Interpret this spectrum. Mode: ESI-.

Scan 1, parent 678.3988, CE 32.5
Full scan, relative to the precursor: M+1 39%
productMz=612.539 height=7; productMz=591.361 height=17; productMz=589.527 height=7;
productMz=437.268 height=9; productMz=419.258 height=24; productMz=283.264 height=100 annotation=C18H35O2-;
productMz=267.900 height=6; productMz=171.101 height=42 annotation=C9H15O3-; productMz=152.994 height=55 annotation=C3H6O5P-;
productMz=94.966 height=5; productMz=78.957 height=32
ID: Tentatively the lipid PS 27:1;O (C33H62NO11P, [M-H]-). Confidence 0.60. Observed at 2.3 min.

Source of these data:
Source: Homo sapiens
MS platform: Thermo Q Exactive Orbitrap
Study design: Untargeted lipidomics of whole blood from patients with maple syrup urine disease (MSUD), MSUD patients after liver transplantation, and healthy controls. The study asks how blood lipid profiles differ between these groups.
Run details: material: whole blood; method: reversed-phase C18, negative mode; extract: methanol; clinical group: healthy control; disease state: Healthy control
Project: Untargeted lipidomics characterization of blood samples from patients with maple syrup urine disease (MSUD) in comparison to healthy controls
